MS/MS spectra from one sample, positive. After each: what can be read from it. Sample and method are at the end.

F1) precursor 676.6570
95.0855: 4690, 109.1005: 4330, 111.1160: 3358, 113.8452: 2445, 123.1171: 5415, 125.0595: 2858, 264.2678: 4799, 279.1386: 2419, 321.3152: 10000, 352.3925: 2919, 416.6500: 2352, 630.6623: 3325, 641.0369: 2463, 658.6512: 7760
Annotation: Probably Cer 44:2;O2, C44H85NO3, as [M+H]+. Confidence 0.77. Retention 3970 s.
Annotated peaks: 95.0855 = C7H11+; 109.1005 = C8H13+; 111.1160 = C8H15+; 123.1171 = C9H15+; 125.0595 = C7H9O2+; 264.2678 = C18H34N+; 321.3152 = C22H41O+; 352.3925 = C24H50N+; 658.6512 = C44H84NO2+ (H2O lost)

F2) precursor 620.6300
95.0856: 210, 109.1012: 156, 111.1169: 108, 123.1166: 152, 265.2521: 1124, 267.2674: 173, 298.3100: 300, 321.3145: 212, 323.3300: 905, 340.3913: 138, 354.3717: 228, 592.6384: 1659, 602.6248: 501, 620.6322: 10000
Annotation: Likely inorganic or metal-containing ion. A better scan would help confirm this. Confidence 0.78. Retention 3971 s.

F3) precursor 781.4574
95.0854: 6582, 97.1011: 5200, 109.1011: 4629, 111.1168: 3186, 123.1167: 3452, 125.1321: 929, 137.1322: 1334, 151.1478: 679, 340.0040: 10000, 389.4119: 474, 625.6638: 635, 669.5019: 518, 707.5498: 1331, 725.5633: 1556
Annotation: By mass alone: 151.1478 C11H19+, 137.1322 C10H17+, 125.1321 C9H17+, 123.1167 C9H15+, 111.1168 C8H15+, 109.1011 C8H13+, 97.1011 C7H13+, 95.0854 C7H11+. Retention 3974 s.

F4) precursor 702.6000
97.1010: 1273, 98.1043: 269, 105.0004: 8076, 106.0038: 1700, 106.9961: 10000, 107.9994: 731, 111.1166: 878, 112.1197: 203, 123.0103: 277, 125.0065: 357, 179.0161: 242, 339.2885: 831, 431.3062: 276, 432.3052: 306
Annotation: By mass alone: 111.1166 C8H15+, 97.1010 C7H13+. Retention 3975 s.

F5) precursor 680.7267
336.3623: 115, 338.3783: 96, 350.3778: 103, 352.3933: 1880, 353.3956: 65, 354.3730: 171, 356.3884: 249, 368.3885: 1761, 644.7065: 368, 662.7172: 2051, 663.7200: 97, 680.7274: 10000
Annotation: Likely inorganic or metal-containing ion. A better scan would help confirm this. Confidence 0.78. Retention 3977 s.

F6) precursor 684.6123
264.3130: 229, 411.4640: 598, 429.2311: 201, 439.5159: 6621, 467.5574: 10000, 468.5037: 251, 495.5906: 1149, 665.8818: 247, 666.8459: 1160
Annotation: The ion is C41H82NO6+. A better scan would help confirm this. Retention 3979 s.

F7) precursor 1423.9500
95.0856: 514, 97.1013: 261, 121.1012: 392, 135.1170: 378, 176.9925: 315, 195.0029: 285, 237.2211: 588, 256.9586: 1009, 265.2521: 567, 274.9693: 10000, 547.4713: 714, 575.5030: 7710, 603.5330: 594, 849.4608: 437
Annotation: Tentatively the lipid CL 68:4 (C77H142O17P2, [M+Na]+). Confidence 0.53. Retention 3982 s.
Annotated peaks: 95.0856 = C7H11+; 237.2211 = C16H29O+; 256.9586 = C3H8NaO8P2+; 265.2521 = C18H33O+; 274.9693 = C3H10NaO9P2+

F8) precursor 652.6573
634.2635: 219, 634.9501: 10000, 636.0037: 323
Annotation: The ion is C42H86NO3+. A better scan would help confirm this. Some main peaks are unassigned, so the spectrum may be mixed. Retention 3985 s.

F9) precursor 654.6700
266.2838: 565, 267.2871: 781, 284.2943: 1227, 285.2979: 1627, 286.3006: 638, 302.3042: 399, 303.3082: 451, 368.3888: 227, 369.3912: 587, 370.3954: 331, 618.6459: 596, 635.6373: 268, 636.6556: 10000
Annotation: Likely inorganic or metal-containing ion. A better scan would help confirm this. Confidence 0.78. Retention 3989 s.

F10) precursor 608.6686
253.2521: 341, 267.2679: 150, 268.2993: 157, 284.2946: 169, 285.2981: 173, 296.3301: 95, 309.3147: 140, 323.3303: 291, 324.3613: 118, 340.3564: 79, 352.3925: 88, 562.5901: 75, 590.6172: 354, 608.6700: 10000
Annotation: Tentative composition C41H86NO+. Confidence 0.83. Retention 3989 s.
Annotated peaks: 253.2521 = C17H33O+; 267.2679 = C18H35O+; 268.2993 = C18H38N+; 284.2946 = C18H38NO+; 296.3301 = C20H42N+; 309.3147 = C21H41O+; 323.3303 = C22H43O+; 324.3613 = C22H46N+; 340.3564 = C22H46NO+; 352.3925 = C24H50N+; 608.6700 = precursor

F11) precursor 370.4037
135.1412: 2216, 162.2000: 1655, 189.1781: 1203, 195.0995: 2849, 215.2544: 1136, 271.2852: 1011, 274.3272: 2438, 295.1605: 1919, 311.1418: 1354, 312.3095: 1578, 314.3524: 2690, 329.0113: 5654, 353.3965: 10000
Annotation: The ion is C24H52NO+. A better scan would help confirm this. Some main peaks are unassigned, so the spectrum may be mixed. Retention 3990 s.

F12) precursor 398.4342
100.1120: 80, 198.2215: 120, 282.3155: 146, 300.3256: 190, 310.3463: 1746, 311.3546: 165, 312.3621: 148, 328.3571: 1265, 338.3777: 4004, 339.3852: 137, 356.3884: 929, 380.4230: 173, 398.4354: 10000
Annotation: Ion C26H56NO+, likely [M+H]+ of C26H55NO; structure open. Confidence 0.75. Retention 3990 s.
Annotated peaks: 300.3256 = C19H42NO+ (C7H14 lost); 310.3463 = C21H44N+ (C5H12O lost); 328.3571 = C21H46NO+ (C5H10 lost); 338.3777 = C23H48N+ (C3H8O lost); 356.3884 = C23H50NO+ (C3H6 lost); 380.4230 = C26H54N+ (H2O lost); 398.4354 = precursor
Chance of each structure for C26H55NO [M+H]+: N,N-dibutyloctadecan-1-amine oxide, CCCCCCCCCCCCCCCCCC[N+]([O-])(CCCC)CCCC 7%; N,N-di(propan-2-yl)icosan-1-amine oxide, CCCCCCCCCCCCCCCCCCCC[N+]([O-])(C(C)C)C(C)C 4%; something else 89%

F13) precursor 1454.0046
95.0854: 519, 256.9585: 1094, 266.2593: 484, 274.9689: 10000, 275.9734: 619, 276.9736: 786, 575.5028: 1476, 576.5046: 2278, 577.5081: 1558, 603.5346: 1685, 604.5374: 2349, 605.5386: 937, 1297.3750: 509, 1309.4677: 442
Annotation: Tentative composition C79H146NaO17P2+. What was isolated is the M+2 isotope of that ion. Confidence 0.54. Retention 3997 s.

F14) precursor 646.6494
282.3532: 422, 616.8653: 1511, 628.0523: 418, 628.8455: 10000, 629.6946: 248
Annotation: Tentative composition C43H84NO2+. A better scan would help confirm this. Some main peaks are unassigned, so the spectrum may be mixed. Retention 4002 s.

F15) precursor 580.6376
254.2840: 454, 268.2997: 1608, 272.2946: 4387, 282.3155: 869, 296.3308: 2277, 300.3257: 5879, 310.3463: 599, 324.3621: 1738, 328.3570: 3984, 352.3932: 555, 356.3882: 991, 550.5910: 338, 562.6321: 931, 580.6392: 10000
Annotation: Ion C39H82NO+, likely [M+H]+ of C39H81NO; structure open. Confidence 0.71. Retention 4002 s.
Annotated peaks: 254.2840 = C17H36N+; 268.2997 = C18H38N+; 272.2946 = C17H38NO+; 282.3155 = C19H40N+; 296.3308 = C20H42N+; 300.3257 = C19H42NO+; 310.3463 = C21H44N+; 324.3621 = C22H46N+; 328.3570 = C21H46NO+; 352.3932 = C24H50N+; 356.3882 = C23H50NO+; 550.5910 = C37H76NO+ (C2H6 lost); 580.6392 = precursor

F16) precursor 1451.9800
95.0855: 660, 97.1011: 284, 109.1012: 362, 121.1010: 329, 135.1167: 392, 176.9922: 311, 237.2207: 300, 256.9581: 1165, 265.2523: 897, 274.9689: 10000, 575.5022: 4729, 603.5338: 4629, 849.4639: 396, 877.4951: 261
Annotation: Ion C79H146NaO17P2+, likely [M+Na]+ of C79H146O17P2; structure open. Confidence 0.79. Retention 4004 s.
Annotated peaks: 95.0855 = C7H11+; 256.9581 = C3H8NaO8P2+; 265.2523 = C18H33O+; 274.9689 = C3H10NaO9P2+

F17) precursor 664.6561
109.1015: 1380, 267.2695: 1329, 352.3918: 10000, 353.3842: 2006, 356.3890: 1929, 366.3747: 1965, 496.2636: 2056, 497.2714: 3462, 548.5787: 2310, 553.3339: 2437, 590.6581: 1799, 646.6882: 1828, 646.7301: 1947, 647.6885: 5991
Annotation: Mass differences fit C2H2O3 to 590.6581. By mass alone: 109.1015 C8H13+. Retention 4007 s.

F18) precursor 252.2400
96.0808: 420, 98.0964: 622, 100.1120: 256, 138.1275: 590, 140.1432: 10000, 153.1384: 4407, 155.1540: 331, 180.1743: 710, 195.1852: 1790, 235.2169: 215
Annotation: No annotation. Retention 4008 s.

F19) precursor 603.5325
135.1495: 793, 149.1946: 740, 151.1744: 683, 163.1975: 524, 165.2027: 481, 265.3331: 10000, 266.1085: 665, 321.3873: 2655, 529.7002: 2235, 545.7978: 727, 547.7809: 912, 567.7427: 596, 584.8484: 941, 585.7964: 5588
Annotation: The ion is C39H71O4+. A better scan would help confirm this. Retention 4012 s.

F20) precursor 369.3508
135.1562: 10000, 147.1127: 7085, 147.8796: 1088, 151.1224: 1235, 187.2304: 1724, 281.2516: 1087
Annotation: The ion is C27H45+. A better scan would help confirm this. Some main peaks are unassigned, so the spectrum may be mixed. Retention 4014 s.

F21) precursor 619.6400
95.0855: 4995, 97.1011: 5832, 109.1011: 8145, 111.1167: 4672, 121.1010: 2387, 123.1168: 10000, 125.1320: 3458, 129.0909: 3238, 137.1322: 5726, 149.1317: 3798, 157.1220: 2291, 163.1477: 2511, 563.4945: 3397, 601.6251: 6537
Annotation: Ion C42H83O2+, likely [M+H]+ of C42H82O2; structure open. Confidence 0.86. Retention 4015 s.
Annotated peaks: 95.0855 = C7H11+; 97.1011 = C7H13+; 109.1011 = C8H13+; 111.1167 = C8H15+; 121.1010 = C9H13+; 123.1168 = C9H15+; 125.1320 = C9H17+; 129.0909 = C7H13O2+; 137.1322 = C10H17+; 149.1317 = C11H17+; 157.1220 = C9H17O2+; 163.1477 = C12H19+; 601.6251 = C42H81O+ (H2O lost)

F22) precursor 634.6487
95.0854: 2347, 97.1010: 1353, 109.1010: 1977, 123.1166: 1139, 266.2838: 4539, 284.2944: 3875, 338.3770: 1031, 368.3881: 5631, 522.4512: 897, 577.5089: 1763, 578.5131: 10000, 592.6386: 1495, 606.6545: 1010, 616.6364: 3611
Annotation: Ion C42H84NO2+, likely [M+H]+ of C42H83NO2; structure open. Confidence 0.76. Retention 4018 s.
Annotated peaks: 95.0854 = C7H11+; 97.1010 = C7H13+; 109.1010 = C8H13+; 123.1166 = C9H15+; 266.2838 = C18H36N+; 284.2944 = C18H38NO+; 338.3770 = C23H48N+; 368.3881 = C24H50NO+; 592.6386 = C40H82NO+ (C2H2O lost); 606.6545 = C41H84NO+ (CO lost); 616.6364 = C42H82NO+ (H2O lost)

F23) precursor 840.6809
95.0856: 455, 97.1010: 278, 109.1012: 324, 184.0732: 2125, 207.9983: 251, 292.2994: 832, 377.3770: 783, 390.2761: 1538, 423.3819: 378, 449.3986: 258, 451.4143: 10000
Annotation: Tentatively the lipid PE O-44:3 (C49H94NO7P, [M+H]+). Confidence 0.56. Retention 4024 s.
Annotated peaks: 95.0856 = C7H11+; 184.0732 = C5H15NO4P+; 292.2994 = C20H38N+; 377.3770 = C26H49O+; 390.2761 = C20H41NO4P+; 451.4143 = C29H55O3+

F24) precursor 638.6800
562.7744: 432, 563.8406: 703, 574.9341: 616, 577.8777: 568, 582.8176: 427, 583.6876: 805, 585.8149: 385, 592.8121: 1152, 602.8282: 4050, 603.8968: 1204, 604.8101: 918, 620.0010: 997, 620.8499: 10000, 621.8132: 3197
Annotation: Tentative composition C42H88NO2+. Retention 4028 s.

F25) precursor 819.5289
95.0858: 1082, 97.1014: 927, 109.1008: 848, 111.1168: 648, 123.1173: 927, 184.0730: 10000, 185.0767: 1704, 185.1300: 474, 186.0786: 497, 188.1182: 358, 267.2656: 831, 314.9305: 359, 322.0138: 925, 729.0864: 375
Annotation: By mass alone: 123.1173 C9H15+, 111.1168 C8H15+, 109.1008 C8H13+, 97.1014 C7H13+, 95.0858 C7H11+. Retention 4030 s.

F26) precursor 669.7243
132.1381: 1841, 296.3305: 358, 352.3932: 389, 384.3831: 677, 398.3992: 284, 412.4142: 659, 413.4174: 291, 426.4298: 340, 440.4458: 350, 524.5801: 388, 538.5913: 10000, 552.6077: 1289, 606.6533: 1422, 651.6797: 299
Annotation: Likely inorganic or metal-containing ion. A better scan would help confirm this. Confidence 0.78. Retention 4034 s.

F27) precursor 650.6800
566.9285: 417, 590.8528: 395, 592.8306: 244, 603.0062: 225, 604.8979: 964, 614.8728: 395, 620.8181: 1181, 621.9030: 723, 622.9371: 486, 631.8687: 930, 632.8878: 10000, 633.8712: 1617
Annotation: Tentative composition C43H88NO2+. A better scan would help confirm this. Retention 4038 s.

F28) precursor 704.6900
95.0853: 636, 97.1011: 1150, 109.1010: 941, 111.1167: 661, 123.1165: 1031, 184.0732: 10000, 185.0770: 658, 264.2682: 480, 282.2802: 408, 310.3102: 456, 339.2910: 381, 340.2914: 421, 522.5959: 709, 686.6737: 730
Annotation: By mass alone: 123.1165 C9H15+, 111.1167 C8H15+, 109.1010 C8H13+, 97.1011 C7H13+, 95.0853 C7H11+. Retention 4038 s.

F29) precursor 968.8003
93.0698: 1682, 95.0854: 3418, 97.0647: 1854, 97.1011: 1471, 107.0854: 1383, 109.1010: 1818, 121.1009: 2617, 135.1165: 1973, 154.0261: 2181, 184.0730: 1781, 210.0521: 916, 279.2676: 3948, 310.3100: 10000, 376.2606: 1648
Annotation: Ion C57H111NO8P+, likely [M+H]+ of C57H110NO8P; structure open. Confidence 0.76. Retention 4050 s.
Annotated peaks: 93.0698 = C7H9+; 95.0854 = C7H11+; 97.0647 = C6H9O+; 97.1011 = C7H13+; 107.0854 = C8H11+; 109.1010 = C8H13+; 121.1009 = C9H13+; 135.1165 = C10H15+; 154.0261 = C3H9NO4P+; 184.0730 = C5H15NO4P+; 210.0521 = C6H13NO5P+; 279.2676 = C19H35O+; 310.3100 = C20H40NO+; 376.2606 = C19H39NO4P+
Chance of each structure for C57H110NO8P [M+H]+: CCCCCCCCC=CCCCCCCCC(=O)OC(COC=CCCCCCCCCCCCCCC)COP(=O)(O)OCCNC(=O)CCCCCCCCCCCCCCCCC 10%; something else 90%

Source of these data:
Source: Homo sapiens
Instrument: LTQ Orbitrap Velos
Preparation in this study: MPLEx chloroform/methanol extraction of cell monolayers; lipid (organic) phase analysed by LC-MS/MS on an LTQ Orbitrap Velos, positive mode, HSS T3 column.
Material: primary human airway epithelial cells
Treatment: icMERS-CoV infection
Time: 0 h
Method: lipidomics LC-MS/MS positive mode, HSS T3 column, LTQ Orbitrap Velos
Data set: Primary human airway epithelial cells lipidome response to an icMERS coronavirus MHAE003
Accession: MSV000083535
